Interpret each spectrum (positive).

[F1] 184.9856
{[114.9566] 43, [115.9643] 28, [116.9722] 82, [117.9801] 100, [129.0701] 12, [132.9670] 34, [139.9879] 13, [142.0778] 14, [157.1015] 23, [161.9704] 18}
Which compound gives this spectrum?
Reads as inorganic or metal-containing ion. Elutes at 564 s.

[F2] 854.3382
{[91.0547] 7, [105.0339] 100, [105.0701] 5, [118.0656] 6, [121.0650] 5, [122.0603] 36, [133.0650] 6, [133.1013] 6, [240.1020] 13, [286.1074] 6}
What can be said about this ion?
[M+H]+ of C47H51NO14; best candidate, uncertain: Paclitaxel, CC(=O)OC1C(=O)C2(C)C(O)CC3OCC3(OC(C)=O)C2C(OC(=O)c2ccccc2)C2(O)CC(OC(=O)C(O)C(NC(=O)c3ccccc3)c3ccccc3)C(C)=C1C2(C)C. Elutes at 565 s.
Candidates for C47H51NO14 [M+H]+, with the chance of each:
- 0.53 Paclitaxel, CC(=O)OC1C(=O)C2(C)C(O)CC3OCC3(OC(C)=O)C2C(OC(=O)c2ccccc2)C2(O)CC(OC(=O)C(O)C(NC(=O)c3ccccc3)c3ccccc3)C(C)=C1C2(C)C
- 0.05 CC(=O)OC1C(=O)C2(C)C(O)CC3OCC3(OC(=O)c3ccccc3)C2C(OC(C)=O)C2(O)CC(OC(=O)C(O)C(NC(=O)c3ccccc3)c3ccccc3)C(C)=C1C2(C)C
- 0.42 other
Annotated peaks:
- 286.1074: C16H16NO4+
- 240.1020: C15H14NO2+
- 133.1013: C10H13+
- 133.0650: C9H9O+
- 122.0603: C7H8NO+
- 121.0650: C8H9O+
- 118.0656: C8H8N+
- 105.0701: C8H9+
- 105.0339: C7H5O+
- 91.0547: C7H7+

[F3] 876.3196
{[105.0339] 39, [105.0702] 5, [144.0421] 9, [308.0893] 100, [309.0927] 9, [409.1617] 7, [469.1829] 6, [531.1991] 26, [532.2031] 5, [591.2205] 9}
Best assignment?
[M+Na]+ of C47H51NO14; best candidate, uncertain: Paclitaxel, CC(=O)OC1C(=O)C2(C)C(O)CC3OCC3(OC(C)=O)C2C(OC(=O)c2ccccc2)C2(O)CC(OC(=O)C(O)C(NC(=O)c3ccccc3)c3ccccc3)C(C)=C1C2(C)C. Likely class: Prenol lipids. Elutes at 565 s.
Candidates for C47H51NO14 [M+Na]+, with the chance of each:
- 0.56 Paclitaxel, CC(=O)OC1C(=O)C2(C)C(O)CC3OCC3(OC(C)=O)C2C(OC(=O)c2ccccc2)C2(O)CC(OC(=O)C(O)C(NC(=O)c3ccccc3)c3ccccc3)C(C)=C1C2(C)C
- 0.05 CC(=O)OC1C(=O)C2(C)C(O)CC3OCC3(OC(=O)c3ccccc3)C2C(OC(C)=O)C2(O)CC(OC(=O)C(O)C(NC(=O)c3ccccc3)c3ccccc3)C(C)=C1C2(C)C
- 0.04 CC(=O)OC1C(=O)C2(C)C(O)CC(OC(C)=O)C3(CO3)C2C(OC(=O)c2ccccc2)C2(O)CC(OC(=O)C(O)C(NC(=O)c3ccccc3)c3ccccc3)C(C)=C1C2(C)C
- 0.35 other
Annotated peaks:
- 591.2205: C31H36NaO10+
- 531.1991: C29H32NaO8+
- 409.1617: C22H26NaO6+
- 308.0893: C16H15NNaO4+
- 144.0421: C7H7NNaO+
- 105.0702: C8H9+
- 105.0339: C7H5O+

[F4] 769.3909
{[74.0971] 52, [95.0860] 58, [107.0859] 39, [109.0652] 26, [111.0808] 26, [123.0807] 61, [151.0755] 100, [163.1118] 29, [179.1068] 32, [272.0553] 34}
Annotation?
[M+H]+ of C41H56N2O12; a weak lead is CCCNCc1c2c(O)c3c(O)c(C)c4c(c3c1O)C(=O)C(C)(OC=CC(OC)C(C)C(OC(C)=O)C(C)C(O)C(C)C(O)C(C)C=CC=C(C)C(=O)N2)O4 or something close to it. Elutes at 599 s.
Candidates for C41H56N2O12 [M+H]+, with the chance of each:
- 0.29 CCN(CC)C(=O)COc1cc2c(O)c3c(O)c(C)c4c(c13)C(=O)C(C)(OC=CC(OC)C(C)C(O)C(C)C(O)C(C)C(O)C(C)C=CC=C(C)C(=O)N2)O4
- 0.07 CCCNCc1c2c(O)c3c(O)c(C)c4c(c3c1O)C(=O)C(C)(OC=CC(OC)C(C)C(OC(C)=O)C(C)C(O)C(C)C(O)C(C)C=CC=C(C)C(=O)N2)O4
- 0.64 other
Annotated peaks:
- 272.0553: C14H10NO5+
- 179.1068: C11H15O2+
- 163.1118: C11H15O+
- 151.0755: C9H11O2+
- 123.0807: C8H11O+
- 111.0808: C7H11O+
- 109.0652: C7H9O+
- 107.0859: C8H11+
- 95.0860: C7H11+
- 74.0971: C4H12N+

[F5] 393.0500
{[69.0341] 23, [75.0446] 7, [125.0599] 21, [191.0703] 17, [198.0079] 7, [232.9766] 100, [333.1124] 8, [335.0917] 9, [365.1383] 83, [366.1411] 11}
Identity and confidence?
Low-mass fragments fit 125.0599 C7H9O2+, 75.0446 C3H7O2+. No confident formula. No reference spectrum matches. Elutes at 589 s.

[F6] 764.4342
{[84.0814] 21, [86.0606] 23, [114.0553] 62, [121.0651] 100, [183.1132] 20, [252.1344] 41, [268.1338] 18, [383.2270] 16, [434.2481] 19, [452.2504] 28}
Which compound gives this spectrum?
Ion formula probably C40H58N7O8+. Elutes at 575 s.
Annotated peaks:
- 452.2504: C21H34N5O6+
- 434.2481: C31H32NO+
- 268.1338: C17H18NO2+
- 252.1344: C12H18N3O3+
- 183.1132: C9H15N2O2+
- 121.0651: C8H9O+
- 114.0553: C5H8NO2+
- 86.0606: C4H8NO+
- 84.0814: C5H10N+

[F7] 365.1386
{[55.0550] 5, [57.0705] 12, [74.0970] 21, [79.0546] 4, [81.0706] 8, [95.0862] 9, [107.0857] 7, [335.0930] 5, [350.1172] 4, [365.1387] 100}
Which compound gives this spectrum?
C22H21O5+; most likely C22H20O5 as [M+H]+. No structure assigned. A better scan would help confirm this. Elutes at 594 s.
Candidates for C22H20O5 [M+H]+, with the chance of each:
- 0.40 COc1ccc(-c2coc3c4c(ccc3c2=O)OC(C)(C)C=C4)cc1OC
- 0.04 COc1ccc(-c2cc(=O)c3ccc4c(c3o2)C=CC(C)(C)O4)cc1OC
- 0.03 COc1cccc(-c2cc(=O)c3ccc4c(c3o2)C=CC(C)(C)O4)c1OC
- 0.53 other
Annotated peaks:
- 365.1387: precursor
- 107.0857: C8H11+
- 95.0862: C7H11+
- 81.0706: C6H9+
- 79.0546: C6H7+
- 57.0705: C4H9+
- 55.0550: C4H7+

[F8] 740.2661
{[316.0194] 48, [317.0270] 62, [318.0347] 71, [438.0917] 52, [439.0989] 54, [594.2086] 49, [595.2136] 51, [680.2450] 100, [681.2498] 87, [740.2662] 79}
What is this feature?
Precursor loses C2H4O2 to 680.2450, C6H10O4 to 594.2086. No confident formula. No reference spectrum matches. Elutes at 598 s.

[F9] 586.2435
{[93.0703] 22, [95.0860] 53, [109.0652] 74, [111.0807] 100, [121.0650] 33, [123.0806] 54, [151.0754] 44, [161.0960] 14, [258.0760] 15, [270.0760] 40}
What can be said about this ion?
Tentative formulas, best first: C34H36NO8+ 0.69. Top candidate: [M+H]+ of C34H35NO8. Assuming C34H36NO8+: fragments: 270.0760 C15H12NO4+, 258.0760 C14H12NO4+, 161.0960 C11H13O+, 151.0754 C9H11O2+, 123.0806 C8H11O+, 121.0650 C8H9O+, 111.0807 C7H11O+, 109.0652 C7H9O+, 95.0860 C7H11+, 93.0703 C7H9+. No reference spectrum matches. Elutes at 599 s.

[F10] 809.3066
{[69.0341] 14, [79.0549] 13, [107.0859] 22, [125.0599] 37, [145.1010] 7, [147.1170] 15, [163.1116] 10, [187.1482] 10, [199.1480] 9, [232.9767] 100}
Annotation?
[M+H]+ of C41H54Cl2O12; a weak lead is CCc1c(Cl)c(O)c(Cl)c(O)c1C(=O)OC1C(C)OC(OCC2=CC=CCC(O)C(C)=CC(CC)C=C(C)C=C(C)C3CC(OC2=O)C(C)O3)C(OC)C1O or something close to it. Elutes at 589 s.
Candidates, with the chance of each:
- 0.30 CCc1c(Cl)c(O)c(Cl)c(O)c1C(=O)OC1C(C)OC(OCC2=CC=CCC(O)C(C)=CC(CC)C(O)C(C)=CC(C)=CCC(C(C)O)OC2=O)C(OC)C1O as [M+H-H2O]+
- 0.10 CCc1c(Cl)c(O)c(Cl)c(O)c1C(=O)OC1C(C)OC(OCC2=CC=CCC(O)C(C)=CC(CC)C=C(C)C=C(C)C3CC(OC2=O)C(C)O3)C(OC)C1O as [M+H]+
- 0.60 other
Annotated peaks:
- 232.9767: C9H7Cl2O3+
- 199.1480: C15H19+
- 187.1482: C14H19+
- 163.1116: C11H15O+
- 147.1170: C11H15+
- 145.1010: C11H13+
- 125.0599: C7H9O2+
- 107.0859: C8H11+
- 79.0549: C6H7+
- 69.0341: C4H5O+

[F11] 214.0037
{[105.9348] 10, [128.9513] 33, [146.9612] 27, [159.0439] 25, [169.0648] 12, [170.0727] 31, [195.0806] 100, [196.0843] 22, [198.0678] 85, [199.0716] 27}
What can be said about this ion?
Reads as inorganic or metal-containing ion. A better scan would help confirm this. Elutes at 577 s.

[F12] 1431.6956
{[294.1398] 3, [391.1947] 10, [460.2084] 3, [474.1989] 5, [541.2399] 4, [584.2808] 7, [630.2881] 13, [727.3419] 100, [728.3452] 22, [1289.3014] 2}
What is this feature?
Ion formula probably C74H96N12NaO16+. Much of the strong signal is not assigned to this ion. Elutes at 562 s.

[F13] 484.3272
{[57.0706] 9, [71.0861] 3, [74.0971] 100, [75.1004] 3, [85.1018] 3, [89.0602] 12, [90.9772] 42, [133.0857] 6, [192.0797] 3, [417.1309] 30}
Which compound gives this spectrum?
Low-mass fragments fit 133.0857 C6H13O3+, 89.0602 C4H9O2+. No confident formula. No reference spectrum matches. Elutes at 584 s.

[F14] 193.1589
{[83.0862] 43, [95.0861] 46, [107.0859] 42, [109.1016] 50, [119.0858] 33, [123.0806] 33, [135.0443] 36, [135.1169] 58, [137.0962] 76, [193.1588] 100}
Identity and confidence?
C13H21O+; most likely C13H20O as [M+H]+. No structure assigned. Elutes at 592 s.
Candidates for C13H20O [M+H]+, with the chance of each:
- 0.29 beta-ionone, CC(=O)C=CC1=C(C)CCCC1(C)C
- 0.04 2-methyl-3-(2,6,6-trimethylcyclohex-2-en-1-yl)prop-2-enal, CC(C=O)=CC1C(C)=CCCC1(C)C
- 0.04 3a,6-dimethyl-6a-propan-2-yl-3,4-dihydro-1H-pentalen-2-one, CC1=CCC2(C)CC(=O)CC12C(C)C
- 0.03 CC(C)=C1CCC2(C)CC(=O)CC12C
- 0.60 other
Annotated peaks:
- 193.1588: precursor
- 137.0962: C9H13O+ (C4H8 lost)
- 135.1169: C10H15+ (C3H6O lost)
- 123.0806: C8H11O+ (C5H10 lost)
- 119.0858: C9H11+ (C4H10O lost)
- 109.1016: C8H13+ (C5H8O lost)
- 107.0859: C8H11+ (C5H10O lost)
- 95.0861: C7H11+ (C6H10O lost)
- 83.0862: C6H11+

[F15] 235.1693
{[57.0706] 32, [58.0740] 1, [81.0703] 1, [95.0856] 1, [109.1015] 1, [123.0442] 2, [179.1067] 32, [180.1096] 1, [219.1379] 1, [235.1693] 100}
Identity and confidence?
[M+H]+ of C15H22O2; best candidate, uncertain: 3,5-Ditert-butyl-4-hydroxybenzaldehyde, CC(C)(C)c1cc(C=O)cc(C(C)(C)C)c1O. Elutes at 599 s.
Candidates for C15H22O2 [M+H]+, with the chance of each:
- 0.59 3,5-Ditert-butyl-4-hydroxybenzaldehyde, CC(C)(C)c1cc(C=O)cc(C(C)(C)C)c1O
- 0.06 3,5-Di-tert-butylsalicylaldehyde, CC(C)(C)c1cc(C=O)c(O)c(C(C)(C)C)c1
- 0.35 other
Annotated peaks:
- 235.1693: precursor
- 179.1067: C11H15O2+ (C4H8 lost)
- 123.0442: C7H7O2+
- 57.0706: C4H9+

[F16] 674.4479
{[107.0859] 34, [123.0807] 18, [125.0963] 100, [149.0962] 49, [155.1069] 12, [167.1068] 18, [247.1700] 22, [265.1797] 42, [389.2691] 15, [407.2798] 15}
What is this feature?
[M+NH4]+ of C35H60O11; a weak lead is Monensin B, COC(C(C)C(=O)O)C(C)C1OC2(CCC(C)(C3CCC(C)(C4OC(C5OC(O)(CO)C(C)CC5C)CC4C)O3)O2)CC(O)C1C or something close to it. Elutes at 581 s.
Candidates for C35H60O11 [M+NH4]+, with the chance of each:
- 0.24 Monensin B, COC(C(C)C(=O)O)C(C)C1OC2(CCC(C)(C3CCC(C)(C4OC(C5OC(O)(CO)C(C)CC5C)CC4C)O3)O2)CC(O)C1C
- 0.05 CCC1(C2OC(C3OC(O)(CO)C(C)CC3C)CC2C)CCC(C2(C)CCC3(CC(O)C(C)C(C(C)C(O)C(C)C(=O)O)O3)O2)O1
- 0.71 other
Annotated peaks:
- 407.2798: C24H39O5+
- 265.1797: C16H25O3+
- 247.1700: C16H23O2+
- 167.1068: C10H15O2+
- 155.1069: C9H15O2+
- 149.0962: C10H13O+
- 125.0963: C8H13O+
- 123.0807: C8H11O+
- 107.0859: C8H11+

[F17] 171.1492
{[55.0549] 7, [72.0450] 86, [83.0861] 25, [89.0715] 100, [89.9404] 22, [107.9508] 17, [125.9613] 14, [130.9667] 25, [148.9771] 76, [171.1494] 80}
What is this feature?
[M+H]+ of C9H18N2O; a weak lead is 3-Cyclohexyl-1,1-dimethylurea, CN(C)C(=O)NC1CCCCC1 or something close to it. Elutes at 562 s.
Candidates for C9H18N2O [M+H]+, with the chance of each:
- 0.47 3-Cyclohexyl-1,1-dimethylurea, CN(C)C(=O)NC1CCCCC1
- 0.53 other
Annotated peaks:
- 171.1494: precursor
- 89.0715: C3H9N2O+ (C6H10 lost)
- 83.0861: C6H11+ (C3H8N2O lost)
- 72.0450: C3H6NO+ (C6H13N lost)
- 55.0549: C4H7+

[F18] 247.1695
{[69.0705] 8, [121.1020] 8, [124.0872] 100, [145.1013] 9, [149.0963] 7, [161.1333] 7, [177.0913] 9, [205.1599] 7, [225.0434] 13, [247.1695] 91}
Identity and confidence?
Composition C16H23O2+; not identified further. Elutes at 595 s.

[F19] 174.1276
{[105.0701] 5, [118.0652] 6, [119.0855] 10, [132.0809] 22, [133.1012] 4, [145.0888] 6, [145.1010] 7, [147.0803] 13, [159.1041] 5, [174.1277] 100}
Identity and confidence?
C12H16N+; most likely C12H15N as [M+H]+. No structure assigned. Elutes at 564 s.
Candidates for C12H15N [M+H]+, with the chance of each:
- 0.17 2,2,4-Trimethyl-1,2-dihydroquinoline, CC1=CC(C)(C)Nc2ccccc21
- 0.05 C=C(C)C1CC=C(C)C(=CC#N)C1
- 0.78 other
Annotated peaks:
- 174.1277: precursor
- 159.1041: C11H13N+•
- 145.1010: C11H13+ (CH3N lost)
- 145.0888: C10H11N+•
- 133.1012: C10H13+ (C2H3N lost)
- 132.0809: C9H10N+ (C3H6 lost)
- 119.0855: C9H11+ (C3H5N lost)
- 118.0652: C8H8N+ (C4H8 lost)
- 105.0701: C8H9+ (C4H7N lost)

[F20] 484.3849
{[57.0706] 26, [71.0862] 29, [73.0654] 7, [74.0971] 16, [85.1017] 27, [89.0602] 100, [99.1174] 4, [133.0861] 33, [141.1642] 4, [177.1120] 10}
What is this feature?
[M+NH4]+ of C24H50O8; a weak lead is CCCCCCCCCCOCCOCCOCCOCCOCCOCCOCCO or something close to it. Elutes at 595 s.
Candidates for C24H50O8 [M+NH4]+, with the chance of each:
- 0.67 CCCCCCCCCCOCCOCCOCCOCCOCCOCCOCCO
- 0.33 other
Annotated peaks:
- 177.1120: C8H17O4+
- 133.0861: C6H13O3+
- 89.0602: C4H9O2+
- 85.1017: C6H13+
- 73.0654: C4H9O+
- 71.0862: C5H11+
- 57.0706: C4H9+

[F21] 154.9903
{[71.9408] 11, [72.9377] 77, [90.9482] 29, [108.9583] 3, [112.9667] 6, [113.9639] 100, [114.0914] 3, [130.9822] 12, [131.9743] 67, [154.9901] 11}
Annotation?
Reads as inorganic or metal-containing ion. Elutes at 570 s.

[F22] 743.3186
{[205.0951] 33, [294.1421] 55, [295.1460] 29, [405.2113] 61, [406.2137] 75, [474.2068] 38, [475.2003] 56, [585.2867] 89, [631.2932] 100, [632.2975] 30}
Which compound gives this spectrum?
No confident formula. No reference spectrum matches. Elutes at 563 s.

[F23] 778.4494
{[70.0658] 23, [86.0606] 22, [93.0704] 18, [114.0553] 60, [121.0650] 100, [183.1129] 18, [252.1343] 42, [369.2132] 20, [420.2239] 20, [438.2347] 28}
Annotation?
Low-mass fragments fit 121.0650 C8H9O+, 114.0553 C5H8NO2+, 93.0704 C7H9+, 86.0606 C4H8NO+. No confident formula. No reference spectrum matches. Elutes at 560 s.

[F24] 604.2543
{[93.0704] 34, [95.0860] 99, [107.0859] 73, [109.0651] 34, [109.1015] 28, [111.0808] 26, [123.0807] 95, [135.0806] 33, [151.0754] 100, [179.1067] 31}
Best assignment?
Ion formula probably C34H38NO9+. Elutes at 599 s.
Candidates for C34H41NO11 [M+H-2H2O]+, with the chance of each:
- 0.10 Demethyl-desacetyl-rifamycin S, CC1=CC=CC(C)C(O)C(C)C(O)C(C)C(O)C(C)C(O)C=COC2(C)Oc3c(C)c(O)c4c(c3C2=O)C(=O)C=C(NC1=O)C4=O
- 0.90 other
Annotated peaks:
- 179.1067: C11H15O2+
- 151.0754: C9H11O2+
- 135.0806: C9H11O+
- 123.0807: C8H11O+
- 111.0808: C7H11O+
- 109.1015: C8H13+
- 109.0651: C7H9O+
- 107.0859: C8H11+
- 95.0860: C7H11+
- 93.0704: C7H9+

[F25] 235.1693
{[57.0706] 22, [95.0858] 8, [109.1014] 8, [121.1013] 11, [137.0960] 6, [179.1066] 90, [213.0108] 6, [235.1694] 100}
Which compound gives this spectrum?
[M+H]+ of C15H22O2; a weak lead is 3,5-Ditert-butyl-4-hydroxybenzaldehyde, CC(C)(C)c1cc(C=O)cc(C(C)(C)C)c1O or something close to it. Elutes at 572 s.
Candidates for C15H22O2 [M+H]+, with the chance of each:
- 0.43 3,5-Ditert-butyl-4-hydroxybenzaldehyde, CC(C)(C)c1cc(C=O)cc(C(C)(C)C)c1O
- 0.06 3,5-Di-tert-butylsalicylaldehyde, CC(C)(C)c1cc(C=O)c(O)c(C(C)(C)C)c1
- 0.51 other
Annotated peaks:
- 235.1694: precursor
- 179.1066: C11H15O2+ (C4H8 lost)
- 137.0960: C9H13O+ (C6H10O lost)
- 121.1013: C9H13+
- 109.1014: C8H13+
- 95.0858: C7H11+
- 57.0706: C4H9+

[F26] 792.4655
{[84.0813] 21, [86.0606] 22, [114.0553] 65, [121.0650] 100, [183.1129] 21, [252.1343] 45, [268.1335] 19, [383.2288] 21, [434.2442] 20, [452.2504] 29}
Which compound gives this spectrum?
Low-mass fragments fit 121.0650 C8H9O+, 114.0553 C5H8NO2+, 86.0606 C4H8NO+, 84.0813 C5H10N+. Commonly read as 84.0813 (lysine or pipecolate immonium), though other structures fit. No confident formula. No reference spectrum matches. Elutes at 574 s.

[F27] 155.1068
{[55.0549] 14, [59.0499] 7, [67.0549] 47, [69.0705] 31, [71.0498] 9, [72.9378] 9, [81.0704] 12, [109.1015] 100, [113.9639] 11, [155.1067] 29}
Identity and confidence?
C9H15O2+; most likely C9H14O2 as [M+H]+. No structure assigned. Elutes at 596 s.
Annotated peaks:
- 155.1067: precursor
- 109.1015: C8H13+ (CH2O2 lost)
- 81.0704: C6H9+ (C3H6O2 lost)
- 71.0498: C4H7O+ (C5H8O lost)
- 69.0705: C5H9+ (C4H6O2 lost)
- 67.0549: C5H7+ (C4H8O2 lost)
- 59.0499: C3H7O+ (C6H8O lost)
- 55.0549: C4H7+

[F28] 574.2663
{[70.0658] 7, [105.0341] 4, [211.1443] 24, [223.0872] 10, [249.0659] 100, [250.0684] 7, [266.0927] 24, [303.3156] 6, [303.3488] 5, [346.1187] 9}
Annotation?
Ion formula probably C31H36N5O6+. Elutes at 564 s.
Annotated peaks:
- 346.1187: C20H16N3O3+
- 266.0927: C15H12N3O2+
- 249.0659: C15H9N2O2+
- 223.0872: C14H11N2O+
- 211.1443: C11H19N2O2+
- 70.0658: C4H8N+

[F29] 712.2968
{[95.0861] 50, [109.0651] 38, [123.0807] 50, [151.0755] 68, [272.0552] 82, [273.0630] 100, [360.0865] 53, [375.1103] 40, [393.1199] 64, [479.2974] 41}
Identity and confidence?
[M+H]+ of C37H45NO13; a weak lead is Rifamycin R, COC1C=COC2(C)Oc3c(C)c(O)c4c(c3C2=O)C(=O)C=C(NC(=O)C(CO)=CC=CC(C)C(O)C(C)C(O)C(C)C(OC(C)=O)C1C)C4=O or something close to it. Elutes at 585 s.
Annotated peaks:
- 375.1103: C22H17NO5+•
- 360.0865: C21H14NO5+
- 273.0630: C14H11NO5+•
- 272.0552: C14H10NO5+
- 151.0755: C9H11O2+
- 123.0807: C8H11O+
- 109.0651: C7H9O+
- 95.0861: C7H11+

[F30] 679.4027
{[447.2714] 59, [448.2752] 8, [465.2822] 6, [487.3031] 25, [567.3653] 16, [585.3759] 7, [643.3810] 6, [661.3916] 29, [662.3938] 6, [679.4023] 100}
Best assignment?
[M+Na]+ of C35H60O11; a weak lead is Monensin B, COC(C(C)C(=O)O)C(C)C1OC2(CCC(C)(C3CCC(C)(C4OC(C5OC(O)(CO)C(C)CC5C)CC4C)O3)O2)CC(O)C1C or something close to it. Likely class: Fatty Acyls. Elutes at 580 s.
Candidates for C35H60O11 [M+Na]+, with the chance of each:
- 0.25 Monensin B, COC(C(C)C(=O)O)C(C)C1OC2(CCC(C)(C3CCC(C)(C4OC(C5OC(O)(CO)C(C)CC5C)CC4C)O3)O2)CC(O)C1C
- 0.75 other
Annotated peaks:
- 679.4023: precursor
- 661.3916: C35H58NaO10+ (H2O lost)
- 585.3759: C33H54NaO7+ (C2H6O4 lost)
- 487.3031: C27H44NaO6+
- 465.2822: C24H42NaO7+
- 447.2714: C24H40NaO6+

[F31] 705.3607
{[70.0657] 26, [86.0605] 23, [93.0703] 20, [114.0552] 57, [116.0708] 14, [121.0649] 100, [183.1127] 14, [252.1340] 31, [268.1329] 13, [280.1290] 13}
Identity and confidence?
[M+H]+ of C37H48N6O8; a weak lead is Antibiotic A-54556B, CC=CC=CC=CC(=O)NC(Cc1ccccc1)C(=O)NC1COC(=O)C2CCCN2C(=O)C(C)NC(=O)C(C)N(C)C(=O)C2CCCN2C1=O or something close to it. Elutes at 560 s.
Candidates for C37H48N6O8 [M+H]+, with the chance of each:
- 0.70 Antibiotic A-54556B, CC=CC=CC=CC(=O)NC(Cc1ccccc1)C(=O)NC1COC(=O)C2CCCN2C(=O)C(C)NC(=O)C(C)N(C)C(=O)C2CCCN2C1=O
- 0.30 other
Annotated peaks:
- 280.1290: C13H18N3O4+
- 268.1329: C17H18NO2+
- 252.1340: C12H18N3O3+
- 183.1127: C9H15N2O2+
- 121.0649: C8H9O+
- 116.0708: C5H10NO2+
- 114.0552: C5H8NO2+
- 93.0703: C7H9+
- 86.0605: C4H8NO+
- 70.0657: C4H8N+

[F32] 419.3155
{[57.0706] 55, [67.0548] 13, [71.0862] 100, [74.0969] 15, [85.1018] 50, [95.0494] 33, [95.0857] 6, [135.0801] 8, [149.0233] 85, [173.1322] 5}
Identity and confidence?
C26H43O4+; most likely C26H42O4 as [M+H]+. No structure assigned. Likely class: Benzene and substituted derivatives. Elutes at 570 s.
Candidates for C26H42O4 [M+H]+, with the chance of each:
- 0.30 Diisononyl phthalate, CC(C)CCCCCCOC(=O)c1ccccc1C(=O)OCCCCCCC(C)C
- 0.05 Bis(3,5,5-trimethylhexyl) phthalate, CC(CCOC(=O)c1ccccc1C(=O)OCCC(C)CC(C)(C)C)CC(C)(C)C
- 0.03 bis(2,4-dimethylheptyl) benzene-1,2-dicarboxylate, CCCC(C)CC(C)COC(=O)c1ccccc1C(=O)OCC(C)CC(C)CCC
- 0.62 other
Annotated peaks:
- 173.1322: C13H17+
- 149.0233: C8H5O3+
- 135.0801: C9H11O+
- 95.0857: C7H11+
- 95.0494: C6H7O+
- 85.1018: C6H13+
- 71.0862: C5H11+
- 67.0548: C5H7+
- 57.0706: C4H9+

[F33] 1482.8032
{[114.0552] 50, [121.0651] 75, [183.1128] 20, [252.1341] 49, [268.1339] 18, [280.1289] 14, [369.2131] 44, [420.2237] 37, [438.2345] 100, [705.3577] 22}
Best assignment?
Low-mass fragments fit 121.0651 C8H9O+, 114.0552 C5H8NO2+. No confident formula. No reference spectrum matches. Elutes at 561 s.

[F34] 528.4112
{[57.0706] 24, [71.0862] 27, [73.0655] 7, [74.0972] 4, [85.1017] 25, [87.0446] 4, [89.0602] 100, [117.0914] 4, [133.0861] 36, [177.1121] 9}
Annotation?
[M+NH4]+ of C26H54O9; probably CCCCCCCCCCOCCOCCOCCOCCOCCOCCOCCOCCO or a near isomer. Elutes at 594 s.
Candidates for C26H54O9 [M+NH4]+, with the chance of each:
- 0.71 CCCCCCCCCCOCCOCCOCCOCCOCCOCCOCCOCCO
- 0.29 other
Annotated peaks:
- 177.1121: C8H17O4+
- 133.0861: C6H13O3+
- 117.0914: C6H13O2+
- 89.0602: C4H9O2+
- 87.0446: C4H7O2+
- 85.1017: C6H13+
- 73.0655: C4H9O+
- 71.0862: C5H11+
- 57.0706: C4H9+

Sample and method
MS platform: Q Exactive HF
Preparation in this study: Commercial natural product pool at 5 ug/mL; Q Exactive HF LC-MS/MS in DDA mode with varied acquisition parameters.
Dose: 5 ug/mL
Method: DDA, isolation window setting 2
Material: commercial natural products pool
Data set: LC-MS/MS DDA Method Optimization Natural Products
